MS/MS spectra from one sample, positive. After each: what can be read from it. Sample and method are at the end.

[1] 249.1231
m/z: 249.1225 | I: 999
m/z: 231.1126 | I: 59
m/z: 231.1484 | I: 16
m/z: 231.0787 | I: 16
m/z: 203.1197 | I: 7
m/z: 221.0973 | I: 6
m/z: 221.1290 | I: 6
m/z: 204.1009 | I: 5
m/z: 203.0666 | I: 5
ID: C13H17N2O3+; most likely C13H16N2O3 as [M+H]+. No structure assigned. Confidence 0.70. Eluted at 2.1 min.
Annotated peaks: 249.1225 = C13H17N2O3+ (precursor); 231.1126 = C13H15N2O2+ loss of H2O; 204.1009 = C12H14NO2+ loss of CH3NO

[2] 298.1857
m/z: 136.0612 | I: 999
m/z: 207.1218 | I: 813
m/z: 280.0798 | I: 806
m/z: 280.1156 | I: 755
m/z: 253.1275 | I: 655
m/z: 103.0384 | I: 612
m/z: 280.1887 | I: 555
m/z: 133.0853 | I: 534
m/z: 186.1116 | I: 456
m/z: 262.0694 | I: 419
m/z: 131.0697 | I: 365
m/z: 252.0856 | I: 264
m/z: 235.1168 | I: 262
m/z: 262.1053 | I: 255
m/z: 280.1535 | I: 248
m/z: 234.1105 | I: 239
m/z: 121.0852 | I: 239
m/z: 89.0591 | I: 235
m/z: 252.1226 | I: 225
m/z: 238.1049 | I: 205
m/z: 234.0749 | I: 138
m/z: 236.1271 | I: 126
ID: The ion is C12H28NO7+. A better scan would help confirm this. Eluted at 2.2 min.

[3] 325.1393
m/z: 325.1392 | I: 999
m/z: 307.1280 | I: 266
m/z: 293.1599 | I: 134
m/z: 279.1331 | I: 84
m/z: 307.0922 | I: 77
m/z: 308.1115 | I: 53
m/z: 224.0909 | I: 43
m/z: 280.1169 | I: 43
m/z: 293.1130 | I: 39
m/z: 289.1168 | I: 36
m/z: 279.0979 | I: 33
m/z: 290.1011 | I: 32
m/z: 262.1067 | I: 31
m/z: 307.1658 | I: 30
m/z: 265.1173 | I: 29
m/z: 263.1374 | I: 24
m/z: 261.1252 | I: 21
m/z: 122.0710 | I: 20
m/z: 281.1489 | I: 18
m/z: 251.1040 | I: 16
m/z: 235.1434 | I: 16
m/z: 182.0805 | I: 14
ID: C15H21N2O6+; most likely C15H20N2O6 as [M+H]+. No structure assigned. Confidence 0.77. Eluted at 2.2 min.
Annotated peaks: 325.1392 = C15H21N2O6+ (precursor); 308.1115 = C15H18NO6+ loss of NH3; 307.1280 = C15H19N2O5+ loss of H2O; 293.1130 = C14H17N2O5+ loss of CH4O; 290.1011 = C15H16NO5+ loss of H2O + NH3; 289.1168 = C15H17N2O4+ loss of 2 H2O; 281.1489 = C14H21N2O4+ loss of CO2; 280.1169 = C14H18NO5+ loss of CH3NO; 279.1331 = C14H19N2O4+ loss of CH2O2; 265.1173 = C13H17N2O4+ loss of C2H4O2; 263.1374 = C14H19N2O3+ loss of CH2O3; 262.1067 = C14H16NO4+ loss of CH5NO2; 235.1434 = C13H19N2O2+ loss of C2H2O4; 224.0909 = C11H14NO4+ loss of C4H7NO2; 182.0805 = C9H12NO3+ loss of C6H9NO3

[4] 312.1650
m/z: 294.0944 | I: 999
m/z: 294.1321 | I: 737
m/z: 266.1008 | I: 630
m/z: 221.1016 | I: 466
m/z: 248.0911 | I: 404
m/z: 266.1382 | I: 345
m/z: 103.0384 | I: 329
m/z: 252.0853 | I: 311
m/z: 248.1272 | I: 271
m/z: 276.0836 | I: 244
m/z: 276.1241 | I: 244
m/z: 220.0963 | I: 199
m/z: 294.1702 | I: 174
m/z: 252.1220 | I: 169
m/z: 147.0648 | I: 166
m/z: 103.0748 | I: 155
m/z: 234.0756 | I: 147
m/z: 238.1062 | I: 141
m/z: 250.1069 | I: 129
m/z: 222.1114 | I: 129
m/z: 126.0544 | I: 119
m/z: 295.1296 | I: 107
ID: Best ion formula, uncertain: C12H26NO8+. A better scan would help confirm this. Eluted at 2.3 min.

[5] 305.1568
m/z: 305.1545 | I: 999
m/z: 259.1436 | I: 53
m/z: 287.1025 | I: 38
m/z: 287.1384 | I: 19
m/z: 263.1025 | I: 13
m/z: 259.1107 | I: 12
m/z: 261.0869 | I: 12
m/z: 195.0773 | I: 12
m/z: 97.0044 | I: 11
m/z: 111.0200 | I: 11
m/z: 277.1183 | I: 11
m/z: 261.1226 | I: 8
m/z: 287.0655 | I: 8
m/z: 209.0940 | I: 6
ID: The ion is C12H26NaO7+. This ion alone may not settle the call. Eluted at 2.3 min.

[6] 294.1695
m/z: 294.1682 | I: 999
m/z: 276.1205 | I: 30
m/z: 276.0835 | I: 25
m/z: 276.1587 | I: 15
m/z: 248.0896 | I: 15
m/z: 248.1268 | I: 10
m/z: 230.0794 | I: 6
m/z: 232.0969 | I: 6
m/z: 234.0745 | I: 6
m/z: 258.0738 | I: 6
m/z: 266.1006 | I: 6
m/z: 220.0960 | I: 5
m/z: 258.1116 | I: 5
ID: Best ion formula, uncertain: C16H24NO4+. This ion alone may not settle the call. Eluted at 2.3 min.

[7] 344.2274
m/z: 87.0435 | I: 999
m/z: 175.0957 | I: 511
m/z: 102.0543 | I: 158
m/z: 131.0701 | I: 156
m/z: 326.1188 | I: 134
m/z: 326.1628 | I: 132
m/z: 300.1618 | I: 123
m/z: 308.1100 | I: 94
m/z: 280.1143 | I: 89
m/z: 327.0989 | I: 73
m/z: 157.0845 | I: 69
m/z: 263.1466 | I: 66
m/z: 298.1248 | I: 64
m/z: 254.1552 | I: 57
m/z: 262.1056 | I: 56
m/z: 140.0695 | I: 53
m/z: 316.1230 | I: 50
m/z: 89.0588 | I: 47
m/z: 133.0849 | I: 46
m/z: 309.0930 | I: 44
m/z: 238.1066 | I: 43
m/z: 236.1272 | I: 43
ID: Best ion formula, uncertain: C14H34NO8+. Confidence 0.50. Eluted at 2.4 min.
Annotated peaks: 175.0957 = C8H15O4+ loss of C6H19NO4; 157.0845 = C8H13O3+ loss of C6H21NO5; 133.0849 = C6H13O3+; 131.0701 = C6H11O3+; 89.0588 = C4H9O2+; 87.0435 = C4H7O2+
Structure candidates for C14H30O8 [M+NH4]+, most likely first: heptaethylene glycol, OCCOCCOCCOCCOCCOCCOCCO (30%); other (70%)

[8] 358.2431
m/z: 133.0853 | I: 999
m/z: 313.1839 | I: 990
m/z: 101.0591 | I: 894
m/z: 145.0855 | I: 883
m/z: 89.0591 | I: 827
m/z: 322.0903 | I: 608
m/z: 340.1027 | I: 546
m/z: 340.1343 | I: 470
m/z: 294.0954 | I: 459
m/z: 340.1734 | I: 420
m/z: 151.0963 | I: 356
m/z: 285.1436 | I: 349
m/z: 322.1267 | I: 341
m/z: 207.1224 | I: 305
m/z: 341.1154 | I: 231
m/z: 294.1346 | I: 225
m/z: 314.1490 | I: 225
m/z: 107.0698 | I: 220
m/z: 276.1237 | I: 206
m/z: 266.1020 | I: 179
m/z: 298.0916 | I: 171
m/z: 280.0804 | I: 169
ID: Best ion formula, uncertain: C15H36NO8+. A better scan would help confirm this. Eluted at 2.4 min.

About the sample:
Source given for the study: environmental samples
Instrument: LTQ Orbitrap Elite
Preparation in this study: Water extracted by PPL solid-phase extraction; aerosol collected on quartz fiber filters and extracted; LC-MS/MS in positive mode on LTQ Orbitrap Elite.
Site: Imperial Beach
Material: seawater or river water
Latitude and longitude as deposited: 32.58 N, 117.13 W
Setting: surf zone
Method: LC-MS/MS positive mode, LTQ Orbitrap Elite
Extract: PPL solid-phase extraction
Study: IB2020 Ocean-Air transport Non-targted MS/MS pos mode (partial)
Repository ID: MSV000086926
